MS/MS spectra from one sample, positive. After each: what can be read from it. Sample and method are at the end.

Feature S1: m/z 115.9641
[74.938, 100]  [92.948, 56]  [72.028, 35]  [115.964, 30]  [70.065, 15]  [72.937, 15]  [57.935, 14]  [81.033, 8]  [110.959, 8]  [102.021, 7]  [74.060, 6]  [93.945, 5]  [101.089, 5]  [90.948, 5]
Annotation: Probably not a sample metabolite as such: nickel adduct ion, NiC2H4NO+. tR 14 s.

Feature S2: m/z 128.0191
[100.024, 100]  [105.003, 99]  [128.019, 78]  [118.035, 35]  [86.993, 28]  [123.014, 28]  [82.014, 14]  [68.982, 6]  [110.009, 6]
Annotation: Probably not a sample metabolite as such: magnesium adduct ion, MgC3H6NO3+. tR 15 s.

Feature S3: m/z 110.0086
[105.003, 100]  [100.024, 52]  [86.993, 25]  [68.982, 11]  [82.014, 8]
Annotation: Probably not a sample metabolite as such: magnesium adduct ion, MgC3H4NO2+. tR 15 s.

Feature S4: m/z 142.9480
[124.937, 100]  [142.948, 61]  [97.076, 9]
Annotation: Neutral losses: H2O to 124.937. tR 15 s.

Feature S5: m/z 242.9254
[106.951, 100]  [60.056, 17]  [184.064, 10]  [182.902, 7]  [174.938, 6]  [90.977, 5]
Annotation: Reads as inorganic or metal-containing ion. tR 15 s.

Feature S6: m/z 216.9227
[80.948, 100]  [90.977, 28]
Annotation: Probably not a sample metabolite as such: salt cluster ion, C2H2O4ClNa4+. tR 16 s.

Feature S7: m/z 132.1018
[132.102, 100](C6H14NO2+ precursor)  [59.073, 13]  [58.066, 12](C3H8N+ dimethyliminium)  [60.081, 1](C3H10N+ protonated trimethylamine)  [73.029, 1](C3H5O2+ (C3H9N lost))  [90.055, 1](C3H8NO2+ (C3H6 lost))
Annotation: Likely Beta-alanine betaine, C[N+](C)(C)CCC(=O)[O-] or a close isomer (C6H13NO2, [M+H]+). tR 16 s.
Chance of each structure for C6H13NO2 [M+H]+: Beta-alanine betaine, C[N+](C)(C)CCC(=O)[O-] 0.75; something else 0.25

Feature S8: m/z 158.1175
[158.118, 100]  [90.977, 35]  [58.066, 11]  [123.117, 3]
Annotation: C8H16NO2+; most likely C8H15NO2 as [M+H]+. No structure assigned. tR 18 s.

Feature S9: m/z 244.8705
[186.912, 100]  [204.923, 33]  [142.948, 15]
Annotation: Reads as inorganic or metal-containing ion. tR 20 s.

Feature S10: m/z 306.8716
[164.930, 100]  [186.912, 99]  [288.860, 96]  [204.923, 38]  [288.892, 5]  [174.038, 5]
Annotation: Reads as inorganic or metal-containing ion. tR 21 s.

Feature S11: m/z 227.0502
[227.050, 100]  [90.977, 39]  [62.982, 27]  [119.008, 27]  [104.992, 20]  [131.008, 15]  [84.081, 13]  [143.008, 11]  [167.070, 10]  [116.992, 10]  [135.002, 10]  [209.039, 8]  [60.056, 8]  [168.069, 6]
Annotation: Neutral losses: H2O to 209.039. Fragments with one fitting formula: 167.070 C9H11O3+, 84.081 C5H10N+. tR 21 s.

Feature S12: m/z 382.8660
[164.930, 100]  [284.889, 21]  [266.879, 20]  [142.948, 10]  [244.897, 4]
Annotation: Reads as inorganic or metal-containing ion. tR 22 s.

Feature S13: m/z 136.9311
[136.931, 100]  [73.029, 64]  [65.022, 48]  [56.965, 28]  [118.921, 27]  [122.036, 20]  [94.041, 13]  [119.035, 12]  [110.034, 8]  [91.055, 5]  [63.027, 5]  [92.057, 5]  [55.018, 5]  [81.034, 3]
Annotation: Neutral losses: H2O to 118.921, HPO3 to 56.965. tR 23 s.

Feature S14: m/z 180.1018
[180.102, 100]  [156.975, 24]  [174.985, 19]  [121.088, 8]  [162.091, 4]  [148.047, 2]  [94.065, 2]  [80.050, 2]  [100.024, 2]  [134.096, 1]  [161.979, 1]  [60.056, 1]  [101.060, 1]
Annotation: C10H14NO2+; most likely C10H13NO2 as [M+H]+. No structure assigned. tR 25 s.

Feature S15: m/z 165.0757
[69.034, 100](C4H5O+ (C2H8O4 lost))  [123.044, 99]  [62.982, 76]  [83.049, 63](C5H7O+ (CH6O4 lost))  [85.028, 52](C4H5O2+ (C2H8O3 lost))  [119.049, 51]  [61.029, 50](C2H5O2+)  [165.076, 33](C6H13O5+ precursor)  [95.049, 33]  [111.044, 31](C6H7O2+ (3 H2O lost))  [57.034, 30](C3H5O+)  [147.044, 20]  [129.054, 18](C6H9O3+ (2 H2O lost))  [99.044, 16](C5H7O2+ (CH6O3 lost))
Annotation: C6H13O5+; most likely C6H12O5 as [M+H]+. No structure assigned. Likely class: Organooxygen compounds. tR 25 s.
Chance of each structure: 1,5-anhydro-glucitol, OCC1OCC(O)C(O)C1O as [M+H]+ 0.32; Mannitol, OCC(O)C(O)C(O)C(O)CO as [M+H-H2O]+ 0.14; 2,4-bis(hydroxymethyl)oxolane-3,4-diol, OCC1OCC(O)(CO)C1O as [M+H]+ 0.10; 2-[(1R)-1,2-dihydroxyethyl]oxolane-3,4-diol, OCC(O)C1OCC(O)C1O as [M+H]+ 0.07; something else 0.37

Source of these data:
Source given for the study: environmental samples
Acquired on: Q Exactive
Sample: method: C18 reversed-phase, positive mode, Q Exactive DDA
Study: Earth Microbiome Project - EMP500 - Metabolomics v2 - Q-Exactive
